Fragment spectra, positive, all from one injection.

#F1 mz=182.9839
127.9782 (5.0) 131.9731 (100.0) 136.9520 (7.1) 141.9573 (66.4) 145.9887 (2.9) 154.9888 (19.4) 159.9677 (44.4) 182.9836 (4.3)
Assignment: Likely inorganic or metal-containing ion. RT 0.9 min.

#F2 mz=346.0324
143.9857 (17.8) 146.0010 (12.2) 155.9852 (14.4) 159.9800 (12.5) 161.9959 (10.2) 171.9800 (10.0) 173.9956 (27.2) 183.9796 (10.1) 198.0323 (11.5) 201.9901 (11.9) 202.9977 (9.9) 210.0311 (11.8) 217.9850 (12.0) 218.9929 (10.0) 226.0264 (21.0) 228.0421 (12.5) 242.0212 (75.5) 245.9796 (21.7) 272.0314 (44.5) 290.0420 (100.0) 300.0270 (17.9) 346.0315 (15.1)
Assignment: Reads as iron adduct ion (FeC12H18O8+). RT 1.1 min.

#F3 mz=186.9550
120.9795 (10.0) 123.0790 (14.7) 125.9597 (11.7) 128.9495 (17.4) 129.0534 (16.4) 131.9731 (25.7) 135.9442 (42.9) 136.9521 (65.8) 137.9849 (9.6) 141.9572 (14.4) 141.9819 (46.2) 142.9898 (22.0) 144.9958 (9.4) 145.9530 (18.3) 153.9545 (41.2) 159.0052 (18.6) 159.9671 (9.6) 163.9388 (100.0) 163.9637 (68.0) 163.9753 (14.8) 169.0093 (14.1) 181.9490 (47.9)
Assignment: Likely inorganic or metal-containing ion. RT 0.9 min.

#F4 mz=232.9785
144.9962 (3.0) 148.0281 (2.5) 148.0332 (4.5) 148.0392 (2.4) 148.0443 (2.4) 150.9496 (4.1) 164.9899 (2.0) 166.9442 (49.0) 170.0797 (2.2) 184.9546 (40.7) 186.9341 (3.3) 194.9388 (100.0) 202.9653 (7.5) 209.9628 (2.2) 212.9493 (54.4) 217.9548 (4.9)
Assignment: Likely inorganic or metal-containing ion. RT 0.9 min.

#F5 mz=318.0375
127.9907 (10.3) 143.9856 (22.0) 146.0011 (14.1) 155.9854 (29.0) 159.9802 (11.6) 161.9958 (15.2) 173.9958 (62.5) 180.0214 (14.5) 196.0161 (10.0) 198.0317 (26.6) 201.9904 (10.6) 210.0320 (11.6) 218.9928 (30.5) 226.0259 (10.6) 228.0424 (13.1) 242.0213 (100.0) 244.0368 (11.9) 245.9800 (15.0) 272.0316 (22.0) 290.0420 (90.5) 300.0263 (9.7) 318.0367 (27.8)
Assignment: Reads as iron adduct ion (FeC11H18O7+). RT 1.2 min.

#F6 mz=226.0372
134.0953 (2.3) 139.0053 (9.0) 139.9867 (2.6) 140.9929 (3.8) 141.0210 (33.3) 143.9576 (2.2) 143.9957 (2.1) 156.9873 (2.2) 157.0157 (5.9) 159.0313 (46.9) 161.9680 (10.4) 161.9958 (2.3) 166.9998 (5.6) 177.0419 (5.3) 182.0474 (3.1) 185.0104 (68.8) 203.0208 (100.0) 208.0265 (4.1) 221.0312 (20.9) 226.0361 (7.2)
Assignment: Reads as calcium adduct ion (CaC8H12NO4+). RT 1.1 min.

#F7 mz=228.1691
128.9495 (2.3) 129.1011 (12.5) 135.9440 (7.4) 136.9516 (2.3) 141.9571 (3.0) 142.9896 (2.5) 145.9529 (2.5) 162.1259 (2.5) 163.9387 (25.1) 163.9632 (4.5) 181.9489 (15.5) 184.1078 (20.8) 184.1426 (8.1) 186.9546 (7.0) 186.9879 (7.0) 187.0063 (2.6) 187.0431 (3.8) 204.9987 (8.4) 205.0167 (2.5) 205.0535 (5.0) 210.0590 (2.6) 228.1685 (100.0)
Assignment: Fragments with one fitting formula: 162.1259 C11H16N+, 129.1011 C6H13N2O+. No formula scored well. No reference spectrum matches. RT 1.0 min.

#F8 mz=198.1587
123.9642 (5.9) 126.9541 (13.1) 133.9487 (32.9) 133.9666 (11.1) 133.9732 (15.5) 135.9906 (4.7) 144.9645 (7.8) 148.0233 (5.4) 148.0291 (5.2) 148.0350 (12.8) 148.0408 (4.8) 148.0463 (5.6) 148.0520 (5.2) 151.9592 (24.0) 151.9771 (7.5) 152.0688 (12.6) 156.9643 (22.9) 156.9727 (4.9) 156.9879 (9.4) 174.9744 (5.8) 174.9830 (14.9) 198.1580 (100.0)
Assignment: No formula scored well. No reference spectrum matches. RT 1.0 min.

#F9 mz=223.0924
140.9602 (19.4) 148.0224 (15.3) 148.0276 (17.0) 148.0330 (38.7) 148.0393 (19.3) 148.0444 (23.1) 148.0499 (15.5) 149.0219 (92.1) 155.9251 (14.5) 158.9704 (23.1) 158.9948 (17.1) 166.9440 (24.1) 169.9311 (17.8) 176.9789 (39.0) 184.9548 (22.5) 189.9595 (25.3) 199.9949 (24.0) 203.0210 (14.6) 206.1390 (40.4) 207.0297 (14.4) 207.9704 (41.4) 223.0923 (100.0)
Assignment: No formula scored well. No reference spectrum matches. RT 1.1 min.

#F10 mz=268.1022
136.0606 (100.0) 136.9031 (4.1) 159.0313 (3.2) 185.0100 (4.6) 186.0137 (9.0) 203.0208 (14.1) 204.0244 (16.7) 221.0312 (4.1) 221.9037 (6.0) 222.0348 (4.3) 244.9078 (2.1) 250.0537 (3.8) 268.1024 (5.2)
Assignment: Precursor loses C5H8O4 to 136.0606. Fragments with one fitting formula: 136.0606 C5H6N5+. No formula scored well. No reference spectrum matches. RT 0.9 min.

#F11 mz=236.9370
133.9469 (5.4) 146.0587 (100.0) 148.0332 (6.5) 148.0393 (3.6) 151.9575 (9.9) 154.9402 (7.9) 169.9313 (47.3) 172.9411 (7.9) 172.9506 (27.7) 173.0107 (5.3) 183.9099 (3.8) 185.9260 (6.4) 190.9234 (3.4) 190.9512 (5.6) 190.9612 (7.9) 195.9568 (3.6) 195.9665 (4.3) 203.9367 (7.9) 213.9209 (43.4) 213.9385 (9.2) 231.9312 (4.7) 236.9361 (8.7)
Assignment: Likely inorganic or metal-containing ion. RT 1.0 min.

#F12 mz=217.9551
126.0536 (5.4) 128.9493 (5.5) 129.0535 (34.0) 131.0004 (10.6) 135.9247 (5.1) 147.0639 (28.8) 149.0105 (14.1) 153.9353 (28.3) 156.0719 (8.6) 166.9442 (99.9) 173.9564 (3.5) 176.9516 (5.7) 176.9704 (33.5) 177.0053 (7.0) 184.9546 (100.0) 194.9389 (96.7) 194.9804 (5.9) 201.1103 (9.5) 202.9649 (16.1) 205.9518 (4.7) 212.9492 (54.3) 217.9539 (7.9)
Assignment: Likely inorganic or metal-containing ion. RT 0.9 min.

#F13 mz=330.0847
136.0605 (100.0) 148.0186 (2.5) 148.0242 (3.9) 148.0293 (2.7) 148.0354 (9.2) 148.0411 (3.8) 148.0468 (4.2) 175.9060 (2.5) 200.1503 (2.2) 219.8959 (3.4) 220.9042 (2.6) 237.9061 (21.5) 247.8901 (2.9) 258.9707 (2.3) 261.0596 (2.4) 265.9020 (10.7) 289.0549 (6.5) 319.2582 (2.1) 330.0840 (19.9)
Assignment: Fragments with one fitting formula: 136.0605 C5H6N5+. Formula candidates: C11H16N5O5S+, score 0.15. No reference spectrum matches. RT 1.0 min.

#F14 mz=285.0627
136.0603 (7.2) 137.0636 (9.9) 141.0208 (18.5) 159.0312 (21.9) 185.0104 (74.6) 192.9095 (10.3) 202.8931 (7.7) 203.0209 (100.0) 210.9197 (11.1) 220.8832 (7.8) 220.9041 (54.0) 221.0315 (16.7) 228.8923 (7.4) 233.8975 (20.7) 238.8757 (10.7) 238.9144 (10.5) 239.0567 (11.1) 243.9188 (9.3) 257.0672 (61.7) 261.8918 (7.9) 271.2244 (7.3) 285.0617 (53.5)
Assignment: Precursor loses CO to 257.0672, CH2O2 to 239.0567. No formula scored well. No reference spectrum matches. RT 0.9 min.

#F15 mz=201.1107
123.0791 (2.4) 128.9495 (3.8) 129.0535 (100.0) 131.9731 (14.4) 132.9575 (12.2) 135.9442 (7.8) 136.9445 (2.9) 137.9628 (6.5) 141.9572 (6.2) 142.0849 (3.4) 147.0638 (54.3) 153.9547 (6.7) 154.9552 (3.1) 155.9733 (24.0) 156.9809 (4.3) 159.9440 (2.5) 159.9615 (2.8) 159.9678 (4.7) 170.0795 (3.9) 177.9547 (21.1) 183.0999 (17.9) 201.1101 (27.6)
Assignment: Precursor loses H2O to 183.0999. Assigned ions: 183.0999 C10H15O3+, 147.0638 C6H11O4+, 129.0535 C6H9O3+. Likely formula C10H16O4 ([M+H]+, ion C10H17O4+). RT 0.9 min.

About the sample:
Acquired on: Orbitrap Fusion
Preparation in this study: Positive mode LC-MS/MS on an Orbitrap Fusion; MS2 acquisition.
Method: positive mode, MS2, Orbitrap Fusion
Project: DOM Interlab-LCMS 2021 - lab20
